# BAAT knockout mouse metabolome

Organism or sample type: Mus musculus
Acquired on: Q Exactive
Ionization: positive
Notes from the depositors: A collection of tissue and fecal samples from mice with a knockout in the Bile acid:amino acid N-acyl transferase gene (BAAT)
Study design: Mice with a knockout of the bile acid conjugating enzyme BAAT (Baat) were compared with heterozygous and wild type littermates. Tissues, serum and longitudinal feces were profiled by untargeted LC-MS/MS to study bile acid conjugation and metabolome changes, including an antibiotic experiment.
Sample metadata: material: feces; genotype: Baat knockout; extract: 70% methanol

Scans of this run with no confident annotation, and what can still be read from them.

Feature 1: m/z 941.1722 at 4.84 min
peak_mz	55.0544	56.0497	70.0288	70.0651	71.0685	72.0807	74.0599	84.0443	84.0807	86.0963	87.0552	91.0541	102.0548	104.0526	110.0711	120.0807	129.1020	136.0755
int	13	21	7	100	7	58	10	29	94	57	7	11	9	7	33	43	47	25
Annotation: Low-mass fragments fit 84.0807 C5H10N+, 72.0807 C4H10N+, 70.0651 C4H8N+. No formula scored well. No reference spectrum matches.

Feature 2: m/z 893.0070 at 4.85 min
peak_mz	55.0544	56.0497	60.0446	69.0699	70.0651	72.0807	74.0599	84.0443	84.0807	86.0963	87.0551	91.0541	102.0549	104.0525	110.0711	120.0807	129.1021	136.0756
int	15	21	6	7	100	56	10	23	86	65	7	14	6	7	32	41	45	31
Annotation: Low-mass fragments fit 86.0963 C5H12N+, 84.0807 C5H10N+, 70.0651 C4H8N+. No formula scored well. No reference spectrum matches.

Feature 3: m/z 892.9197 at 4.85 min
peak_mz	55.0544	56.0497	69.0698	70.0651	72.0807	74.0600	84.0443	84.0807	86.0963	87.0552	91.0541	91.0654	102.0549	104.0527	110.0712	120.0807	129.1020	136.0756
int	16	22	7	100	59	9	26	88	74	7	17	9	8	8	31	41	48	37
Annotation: Low-mass fragments fit 86.0963 C5H12N+, 84.0807 C5H10N+, 70.0651 C4H8N+. No formula scored well. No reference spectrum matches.

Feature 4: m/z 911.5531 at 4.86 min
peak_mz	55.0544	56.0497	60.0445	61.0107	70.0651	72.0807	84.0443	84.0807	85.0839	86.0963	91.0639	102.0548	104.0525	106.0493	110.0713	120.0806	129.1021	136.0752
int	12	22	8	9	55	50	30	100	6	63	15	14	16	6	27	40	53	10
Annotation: Low-mass fragments fit 86.0963 C5H12N+, 84.0807 C5H10N+, 70.0651 C4H8N+. No formula scored well. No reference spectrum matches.

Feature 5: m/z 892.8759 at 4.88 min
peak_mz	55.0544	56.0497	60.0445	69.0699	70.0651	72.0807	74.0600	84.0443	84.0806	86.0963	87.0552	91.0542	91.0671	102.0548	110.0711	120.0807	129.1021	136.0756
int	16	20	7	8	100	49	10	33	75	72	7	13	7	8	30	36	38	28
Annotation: Low-mass fragments fit 86.0963 C5H12N+, 84.0806 C5H10N+, 70.0651 C4H8N+. No formula scored well. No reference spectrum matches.

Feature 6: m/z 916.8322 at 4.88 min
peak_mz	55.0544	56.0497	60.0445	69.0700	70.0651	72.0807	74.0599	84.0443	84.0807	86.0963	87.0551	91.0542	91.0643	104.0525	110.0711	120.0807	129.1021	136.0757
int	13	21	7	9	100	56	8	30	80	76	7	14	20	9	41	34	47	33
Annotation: Low-mass fragments fit 86.0963 C5H12N+, 84.0807 C5H10N+, 70.0651 C4H8N+. No formula scored well. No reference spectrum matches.

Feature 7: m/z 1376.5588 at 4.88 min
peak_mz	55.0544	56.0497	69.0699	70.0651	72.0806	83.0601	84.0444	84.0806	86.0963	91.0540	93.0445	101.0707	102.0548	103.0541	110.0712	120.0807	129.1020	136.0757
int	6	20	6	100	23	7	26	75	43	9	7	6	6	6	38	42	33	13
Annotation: Low-mass fragments fit 86.0963 C5H12N+, 84.0806 C5H10N+, 70.0651 C4H8N+. No formula scored well. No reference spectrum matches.

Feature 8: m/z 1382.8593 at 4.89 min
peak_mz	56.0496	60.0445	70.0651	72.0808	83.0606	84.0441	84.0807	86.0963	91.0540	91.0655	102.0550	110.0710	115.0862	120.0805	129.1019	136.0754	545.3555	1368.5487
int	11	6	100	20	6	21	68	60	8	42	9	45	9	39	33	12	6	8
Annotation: Low-mass fragments fit 86.0963 C5H12N+, 84.0807 C5H10N+, 70.0651 C4H8N+. No formula scored well. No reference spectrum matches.

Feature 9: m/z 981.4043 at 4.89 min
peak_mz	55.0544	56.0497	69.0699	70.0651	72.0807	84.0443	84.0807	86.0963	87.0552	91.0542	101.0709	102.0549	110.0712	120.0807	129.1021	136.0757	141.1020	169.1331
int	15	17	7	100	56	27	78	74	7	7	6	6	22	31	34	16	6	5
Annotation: Low-mass fragments fit 86.0963 C5H12N+, 84.0807 C5H10N+, 70.0651 C4H8N+. No formula scored well. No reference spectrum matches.

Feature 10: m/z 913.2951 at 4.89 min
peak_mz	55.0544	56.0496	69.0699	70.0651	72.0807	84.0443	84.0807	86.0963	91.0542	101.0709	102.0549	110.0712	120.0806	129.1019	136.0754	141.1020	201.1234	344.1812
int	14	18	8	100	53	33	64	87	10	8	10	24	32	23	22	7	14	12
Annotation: Low-mass fragments fit 86.0963 C5H12N+, 84.0807 C5H10N+, 70.0651 C4H8N+. No formula scored well. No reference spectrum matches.

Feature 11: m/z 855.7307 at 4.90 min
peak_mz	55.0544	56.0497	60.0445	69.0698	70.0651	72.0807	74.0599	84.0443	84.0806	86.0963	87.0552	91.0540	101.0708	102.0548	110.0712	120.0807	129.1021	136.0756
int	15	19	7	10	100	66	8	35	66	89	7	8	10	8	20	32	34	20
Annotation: Low-mass fragments fit 86.0963 C5H12N+, 72.0807 C4H10N+, 70.0651 C4H8N+. No formula scored well. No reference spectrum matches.

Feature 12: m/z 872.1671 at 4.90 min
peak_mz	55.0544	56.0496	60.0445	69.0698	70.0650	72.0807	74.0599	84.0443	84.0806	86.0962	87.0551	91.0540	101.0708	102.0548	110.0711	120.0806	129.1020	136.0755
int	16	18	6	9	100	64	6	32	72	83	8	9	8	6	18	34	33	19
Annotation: Low-mass fragments fit 86.0962 C5H12N+, 84.0806 C5H10N+, 70.0650 C4H8N+. No formula scored well. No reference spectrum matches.

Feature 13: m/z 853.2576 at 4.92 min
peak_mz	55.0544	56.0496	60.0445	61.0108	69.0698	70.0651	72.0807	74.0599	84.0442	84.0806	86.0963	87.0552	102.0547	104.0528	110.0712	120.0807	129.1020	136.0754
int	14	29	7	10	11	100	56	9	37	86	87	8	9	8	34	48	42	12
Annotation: Low-mass fragments fit 86.0963 C5H12N+, 84.0806 C5H10N+, 70.0651 C4H8N+. No formula scored well. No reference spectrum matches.

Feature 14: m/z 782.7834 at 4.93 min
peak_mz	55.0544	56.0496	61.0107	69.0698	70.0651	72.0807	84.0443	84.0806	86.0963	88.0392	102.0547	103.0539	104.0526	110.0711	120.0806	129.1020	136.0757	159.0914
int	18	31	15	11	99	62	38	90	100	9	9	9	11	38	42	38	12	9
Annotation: Low-mass fragments fit 86.0963 C5H12N+, 84.0806 C5H10N+, 70.0651 C4H8N+. No formula scored well. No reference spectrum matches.

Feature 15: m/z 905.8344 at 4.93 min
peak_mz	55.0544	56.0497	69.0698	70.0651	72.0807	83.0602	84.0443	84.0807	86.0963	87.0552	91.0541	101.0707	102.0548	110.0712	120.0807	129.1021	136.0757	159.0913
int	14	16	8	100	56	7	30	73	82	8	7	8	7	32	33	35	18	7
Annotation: Low-mass fragments fit 86.0963 C5H12N+, 84.0807 C5H10N+, 70.0651 C4H8N+. No formula scored well. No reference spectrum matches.

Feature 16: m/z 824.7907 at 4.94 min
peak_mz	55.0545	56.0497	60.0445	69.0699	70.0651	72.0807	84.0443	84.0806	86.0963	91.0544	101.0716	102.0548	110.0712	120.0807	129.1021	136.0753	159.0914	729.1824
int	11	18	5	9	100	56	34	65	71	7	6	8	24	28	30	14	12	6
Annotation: Low-mass fragments fit 86.0963 C5H12N+, 84.0806 C5H10N+, 70.0651 C4H8N+. No formula scored well. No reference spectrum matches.

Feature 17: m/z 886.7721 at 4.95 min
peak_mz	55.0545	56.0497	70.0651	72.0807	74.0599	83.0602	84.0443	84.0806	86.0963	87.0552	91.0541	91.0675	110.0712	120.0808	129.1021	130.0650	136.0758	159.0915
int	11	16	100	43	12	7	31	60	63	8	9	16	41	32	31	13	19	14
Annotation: Low-mass fragments fit 86.0963 C5H12N+, 84.0806 C5H10N+, 70.0651 C4H8N+. No formula scored well. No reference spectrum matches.

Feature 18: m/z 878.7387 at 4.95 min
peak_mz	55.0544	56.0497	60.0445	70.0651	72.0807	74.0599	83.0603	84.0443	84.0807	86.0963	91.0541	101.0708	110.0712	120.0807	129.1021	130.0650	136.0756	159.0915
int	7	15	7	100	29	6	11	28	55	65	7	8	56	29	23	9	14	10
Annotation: Low-mass fragments fit 110.0712 C5H8N3+, 86.0963 C5H12N+, 70.0651 C4H8N+. No formula scored well. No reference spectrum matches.

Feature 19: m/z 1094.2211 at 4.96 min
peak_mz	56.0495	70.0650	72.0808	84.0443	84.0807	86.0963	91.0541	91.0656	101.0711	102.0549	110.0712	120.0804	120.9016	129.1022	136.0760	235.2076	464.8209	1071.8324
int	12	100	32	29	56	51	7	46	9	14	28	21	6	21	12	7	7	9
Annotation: Low-mass fragments fit 86.0963 C5H12N+, 84.0807 C5H10N+, 70.0650 C4H8N+. No formula scored well. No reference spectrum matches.

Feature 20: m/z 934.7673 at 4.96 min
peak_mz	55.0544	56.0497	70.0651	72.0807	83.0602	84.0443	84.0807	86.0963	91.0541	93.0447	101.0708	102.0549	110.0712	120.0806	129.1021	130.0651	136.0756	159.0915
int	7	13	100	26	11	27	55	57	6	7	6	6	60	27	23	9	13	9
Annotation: Low-mass fragments fit 110.0712 C5H8N3+, 86.0963 C5H12N+, 70.0651 C4H8N+. No formula scored well. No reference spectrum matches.

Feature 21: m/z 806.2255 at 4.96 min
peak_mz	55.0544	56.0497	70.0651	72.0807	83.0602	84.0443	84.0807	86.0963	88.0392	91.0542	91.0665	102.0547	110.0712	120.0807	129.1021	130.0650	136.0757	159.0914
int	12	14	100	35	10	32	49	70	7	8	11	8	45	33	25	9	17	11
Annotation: Low-mass fragments fit 86.0963 C5H12N+, 84.0807 C5H10N+, 70.0651 C4H8N+. No formula scored well. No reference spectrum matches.

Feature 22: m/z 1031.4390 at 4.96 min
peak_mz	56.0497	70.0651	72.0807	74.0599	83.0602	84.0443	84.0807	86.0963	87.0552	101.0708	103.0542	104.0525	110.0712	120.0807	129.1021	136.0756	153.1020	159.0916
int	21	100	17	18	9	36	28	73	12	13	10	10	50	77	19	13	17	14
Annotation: Low-mass fragments fit 110.0712 C5H8N3+, 86.0963 C5H12N+, 70.0651 C4H8N+. No formula scored well. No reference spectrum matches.

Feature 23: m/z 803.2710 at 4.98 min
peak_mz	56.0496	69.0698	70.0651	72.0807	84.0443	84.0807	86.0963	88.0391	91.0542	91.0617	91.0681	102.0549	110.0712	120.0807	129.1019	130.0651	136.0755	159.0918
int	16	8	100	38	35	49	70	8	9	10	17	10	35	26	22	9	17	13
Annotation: Low-mass fragments fit 86.0963 C5H12N+, 84.0807 C5H10N+, 70.0651 C4H8N+. No formula scored well. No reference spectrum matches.

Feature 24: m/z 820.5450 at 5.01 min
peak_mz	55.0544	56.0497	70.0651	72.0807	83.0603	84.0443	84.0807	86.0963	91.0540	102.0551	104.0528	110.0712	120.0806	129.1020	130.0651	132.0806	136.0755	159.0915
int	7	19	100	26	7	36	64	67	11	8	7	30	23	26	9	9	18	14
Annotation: Low-mass fragments fit 86.0963 C5H12N+, 84.0807 C5H10N+, 70.0651 C4H8N+. No formula scored well. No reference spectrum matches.

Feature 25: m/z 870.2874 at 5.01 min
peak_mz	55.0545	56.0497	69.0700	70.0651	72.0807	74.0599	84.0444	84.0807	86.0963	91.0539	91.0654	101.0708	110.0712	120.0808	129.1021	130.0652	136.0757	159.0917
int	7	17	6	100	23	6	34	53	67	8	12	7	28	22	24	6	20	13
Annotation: Low-mass fragments fit 86.0963 C5H12N+, 84.0807 C5H10N+, 70.0651 C4H8N+. No formula scored well. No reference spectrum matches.
